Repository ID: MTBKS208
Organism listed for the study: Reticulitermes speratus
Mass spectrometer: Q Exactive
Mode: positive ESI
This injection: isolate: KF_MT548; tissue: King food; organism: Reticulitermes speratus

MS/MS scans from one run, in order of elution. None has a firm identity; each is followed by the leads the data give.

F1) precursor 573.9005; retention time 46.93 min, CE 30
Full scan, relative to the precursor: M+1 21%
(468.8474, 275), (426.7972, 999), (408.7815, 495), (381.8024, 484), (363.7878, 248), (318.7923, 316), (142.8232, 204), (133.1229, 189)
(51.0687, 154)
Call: Reads as inorganic or metal-containing ion. Estimated probability 0.80.

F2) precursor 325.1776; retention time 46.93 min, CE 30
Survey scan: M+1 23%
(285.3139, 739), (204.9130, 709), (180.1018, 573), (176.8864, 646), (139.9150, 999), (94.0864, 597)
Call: Ion formula C16H30KO4+; adduct and structure open. This ion alone may not settle the call. Some main peaks are unassigned, so the spectrum may be mixed.

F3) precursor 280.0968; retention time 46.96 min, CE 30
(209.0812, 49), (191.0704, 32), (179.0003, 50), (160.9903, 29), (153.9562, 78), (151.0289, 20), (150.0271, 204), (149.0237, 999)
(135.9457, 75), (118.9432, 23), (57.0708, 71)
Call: Candidate ion formulas, none certain: C17H14NO3+ (37% of fragment height). The first would be C17H13NO3 as [M+H]+. The spectrum may be mixed.

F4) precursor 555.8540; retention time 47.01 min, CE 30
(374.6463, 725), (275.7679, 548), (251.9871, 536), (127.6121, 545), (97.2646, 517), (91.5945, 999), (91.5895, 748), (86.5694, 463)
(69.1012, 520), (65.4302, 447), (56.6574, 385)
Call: Reads as inorganic or metal-containing ion. This scan alone may not settle the call. Estimated probability 0.78.

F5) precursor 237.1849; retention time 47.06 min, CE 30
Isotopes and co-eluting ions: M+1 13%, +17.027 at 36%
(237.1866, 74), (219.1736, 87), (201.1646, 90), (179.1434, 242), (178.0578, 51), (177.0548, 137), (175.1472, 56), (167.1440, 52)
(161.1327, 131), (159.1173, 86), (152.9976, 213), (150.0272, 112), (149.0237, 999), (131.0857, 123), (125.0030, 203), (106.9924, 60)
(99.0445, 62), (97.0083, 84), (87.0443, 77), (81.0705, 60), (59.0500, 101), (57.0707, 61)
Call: Ion C15H25O2+, likely [M+H]+ of C15H24O2; structure open. Some main peaks are unassigned, so the spectrum may be mixed.

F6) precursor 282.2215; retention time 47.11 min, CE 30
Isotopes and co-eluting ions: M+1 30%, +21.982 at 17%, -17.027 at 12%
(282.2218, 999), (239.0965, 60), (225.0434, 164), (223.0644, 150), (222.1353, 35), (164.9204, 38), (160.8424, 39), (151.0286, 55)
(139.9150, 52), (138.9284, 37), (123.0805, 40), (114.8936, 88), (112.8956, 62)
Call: Reads as siloxane background ion. Estimated probability 0.95.

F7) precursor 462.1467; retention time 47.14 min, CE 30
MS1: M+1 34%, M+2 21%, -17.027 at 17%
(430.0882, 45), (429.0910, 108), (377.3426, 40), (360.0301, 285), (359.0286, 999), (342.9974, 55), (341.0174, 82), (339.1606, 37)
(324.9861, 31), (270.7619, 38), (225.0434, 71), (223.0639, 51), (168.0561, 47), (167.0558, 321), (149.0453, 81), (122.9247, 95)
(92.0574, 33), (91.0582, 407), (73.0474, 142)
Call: Reads as siloxane background ion. Estimated probability 0.95.

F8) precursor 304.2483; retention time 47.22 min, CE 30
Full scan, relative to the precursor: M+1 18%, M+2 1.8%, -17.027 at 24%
(199.1697, 68) <C12H23O2+>, (112.1208, 89), (111.1174, 999) <C8H15+>, (71.0499, 22), (69.0707, 277) <C5H9+>
Call: Likely 2,2,4-Trimethyl-1,3-pentadienol diisobutyrate, CC(C)C(=O)OCC(C)(C)C(OC(=O)C(C)C)C(C)C (C16H30O4, [M+NH4]+). Likely class: Carboxylic acids and derivatives. Estimated probability 0.87.
Chance of each structure for C16H30O4 [M+NH4]+: 2,2,4-Trimethyl-1,3-pentadienol diisobutyrate, CC(C)C(=O)OCC(C)(C)C(OC(=O)C(C)C)C(C)C (0.87); (3-butanoyloxy-2,2,4-trimethylpentyl) butanoate, CCCC(=O)OCC(C)(C)C(OC(=O)CCC)C(C)C (0.04); not listed (0.09)

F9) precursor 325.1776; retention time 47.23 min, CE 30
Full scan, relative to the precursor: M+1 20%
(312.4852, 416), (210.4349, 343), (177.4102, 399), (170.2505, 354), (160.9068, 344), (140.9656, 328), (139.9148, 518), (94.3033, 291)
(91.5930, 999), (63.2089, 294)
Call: Ion formula C16H30KO4+; adduct and structure open. This ion alone may not settle the call. Some main peaks are unassigned, so the spectrum may be mixed.

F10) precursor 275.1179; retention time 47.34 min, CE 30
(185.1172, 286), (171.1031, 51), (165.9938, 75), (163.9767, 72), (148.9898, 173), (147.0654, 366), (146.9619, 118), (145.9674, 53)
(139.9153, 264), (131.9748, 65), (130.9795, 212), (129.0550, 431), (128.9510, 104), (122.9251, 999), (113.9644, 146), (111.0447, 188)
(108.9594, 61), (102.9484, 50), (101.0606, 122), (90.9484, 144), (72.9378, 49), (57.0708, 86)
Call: Likely iron adduct ion: FeC12H24N2Na+. Estimated probability 0.88. The spectrum may be mixed.

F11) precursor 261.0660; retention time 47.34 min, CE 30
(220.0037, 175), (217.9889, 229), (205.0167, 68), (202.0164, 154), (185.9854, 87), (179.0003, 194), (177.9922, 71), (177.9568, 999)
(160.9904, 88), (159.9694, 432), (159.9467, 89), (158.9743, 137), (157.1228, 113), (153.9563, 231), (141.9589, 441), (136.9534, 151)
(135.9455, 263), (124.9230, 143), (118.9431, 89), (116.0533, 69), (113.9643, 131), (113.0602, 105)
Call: No annotation.

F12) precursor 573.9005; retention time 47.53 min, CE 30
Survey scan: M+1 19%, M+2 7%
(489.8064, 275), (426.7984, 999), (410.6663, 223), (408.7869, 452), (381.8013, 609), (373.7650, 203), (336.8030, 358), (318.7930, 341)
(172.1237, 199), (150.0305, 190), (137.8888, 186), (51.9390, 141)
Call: Reads as inorganic or metal-containing ion. Estimated probability 0.80.

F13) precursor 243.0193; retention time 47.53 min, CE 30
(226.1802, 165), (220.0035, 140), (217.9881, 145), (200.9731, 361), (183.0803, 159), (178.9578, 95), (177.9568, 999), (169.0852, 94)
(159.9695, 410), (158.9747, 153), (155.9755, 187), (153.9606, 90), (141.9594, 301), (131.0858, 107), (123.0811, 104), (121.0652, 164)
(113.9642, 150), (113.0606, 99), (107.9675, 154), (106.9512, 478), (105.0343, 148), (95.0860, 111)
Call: Reads as inorganic or metal-containing ion. Estimated probability 0.80. The spectrum may be mixed.

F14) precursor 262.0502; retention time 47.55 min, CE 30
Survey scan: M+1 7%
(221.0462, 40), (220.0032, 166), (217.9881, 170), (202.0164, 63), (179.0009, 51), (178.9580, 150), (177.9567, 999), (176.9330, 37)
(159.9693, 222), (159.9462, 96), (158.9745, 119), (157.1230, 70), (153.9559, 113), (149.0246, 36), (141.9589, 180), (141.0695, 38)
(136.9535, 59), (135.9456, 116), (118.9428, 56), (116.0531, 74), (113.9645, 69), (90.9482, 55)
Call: Likely iron adduct ion: FeC9H18O5+. Estimated probability 0.86.

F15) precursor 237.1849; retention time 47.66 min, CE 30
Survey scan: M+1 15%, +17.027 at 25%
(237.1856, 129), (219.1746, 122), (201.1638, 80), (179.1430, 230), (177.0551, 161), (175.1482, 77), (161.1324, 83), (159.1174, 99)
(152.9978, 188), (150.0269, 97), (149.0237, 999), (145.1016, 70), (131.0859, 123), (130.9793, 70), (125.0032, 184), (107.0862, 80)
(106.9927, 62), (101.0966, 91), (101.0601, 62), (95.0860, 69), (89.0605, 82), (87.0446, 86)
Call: Ion C15H25O2+, likely [M+H]+ of C15H24O2; structure open. Some main peaks are unassigned, so the spectrum may be mixed.

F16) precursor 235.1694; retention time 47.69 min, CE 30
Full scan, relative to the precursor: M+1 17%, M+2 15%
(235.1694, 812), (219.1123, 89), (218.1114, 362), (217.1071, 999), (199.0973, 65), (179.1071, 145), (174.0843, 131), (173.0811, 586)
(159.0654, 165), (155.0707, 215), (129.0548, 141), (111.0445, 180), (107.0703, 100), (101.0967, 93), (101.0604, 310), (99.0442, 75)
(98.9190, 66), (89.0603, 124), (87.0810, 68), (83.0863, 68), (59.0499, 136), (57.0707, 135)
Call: Ion formula C15H23O2+; adduct and structure open. This ion alone may not settle the call. Some main peaks are unassigned, so the spectrum may be mixed.

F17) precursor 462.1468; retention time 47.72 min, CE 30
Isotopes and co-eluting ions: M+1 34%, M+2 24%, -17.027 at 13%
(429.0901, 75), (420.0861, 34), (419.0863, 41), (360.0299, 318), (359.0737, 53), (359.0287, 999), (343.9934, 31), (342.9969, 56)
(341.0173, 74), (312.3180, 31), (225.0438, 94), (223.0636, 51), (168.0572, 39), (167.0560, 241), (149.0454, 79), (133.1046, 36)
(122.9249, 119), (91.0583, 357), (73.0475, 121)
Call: Reads as siloxane background ion. Estimated probability 0.95.

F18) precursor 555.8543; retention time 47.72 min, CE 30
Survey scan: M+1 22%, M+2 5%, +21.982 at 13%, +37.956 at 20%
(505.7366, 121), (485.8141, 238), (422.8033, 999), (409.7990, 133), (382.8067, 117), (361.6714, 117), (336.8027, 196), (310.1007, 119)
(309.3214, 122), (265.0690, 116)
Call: Reads as inorganic or metal-containing ion. Estimated probability 0.65.

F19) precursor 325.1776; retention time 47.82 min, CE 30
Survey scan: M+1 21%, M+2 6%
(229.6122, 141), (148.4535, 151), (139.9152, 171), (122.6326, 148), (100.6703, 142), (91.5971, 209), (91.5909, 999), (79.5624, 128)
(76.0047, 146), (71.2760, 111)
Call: Ion formula C16H30KO4+; adduct and structure open. This ion alone may not settle the call. Some main peaks are unassigned, so the spectrum may be mixed.

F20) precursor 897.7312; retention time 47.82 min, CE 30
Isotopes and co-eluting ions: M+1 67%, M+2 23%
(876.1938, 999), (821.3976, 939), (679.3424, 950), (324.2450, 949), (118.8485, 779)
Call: Best ion formula, uncertain: C55H102KO6+. This ion alone may not settle the call. Some main peaks are unassigned, so the spectrum may be mixed.

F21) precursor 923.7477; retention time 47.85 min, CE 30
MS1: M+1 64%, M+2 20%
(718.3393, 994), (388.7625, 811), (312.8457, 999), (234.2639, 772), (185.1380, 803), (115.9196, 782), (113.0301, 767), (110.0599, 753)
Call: Ion formula C57H104KO6+; adduct and structure open. This ion alone may not settle the call. Some main peaks are unassigned, so the spectrum may be mixed.

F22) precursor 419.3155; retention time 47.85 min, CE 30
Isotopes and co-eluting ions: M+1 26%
(199.8885, 206), (149.0238, 999) <C8H5O3+>, (139.9147, 215), (137.0446, 226), (114.8930, 480), (112.8962, 239), (71.0863, 830) <C5H11+>, (69.0759, 185)
(57.0707, 338) <C4H9+>
Call: [M+H]+ of C26H42O4; a weak lead is Diisononyl phthalate, CC(C)CCCCCCOC(=O)c1ccccc1C(=O)OCCCCCCC(C)C or something close to it. Likely class: Benzene and substituted derivatives. This scan alone may not settle the call. Estimated probability 0.54.
Chance of each structure for C26H42O4 [M+H]+: Diisononyl phthalate, CC(C)CCCCCCOC(=O)c1ccccc1C(=O)OCCCCCCC(C)C (0.54); Bis(3,5,5-trimethylhexyl) phthalate, CC(CCOC(=O)c1ccccc1C(=O)OCCC(C)CC(C)(C)C)CC(C)(C)C (0.05); bis(2,4-dimethylheptyl) benzene-1,2-dicarboxylate, CCCC(C)CC(C)COC(=O)c1ccccc1C(=O)OCC(C)CC(C)CCC (0.03); not listed (0.38)
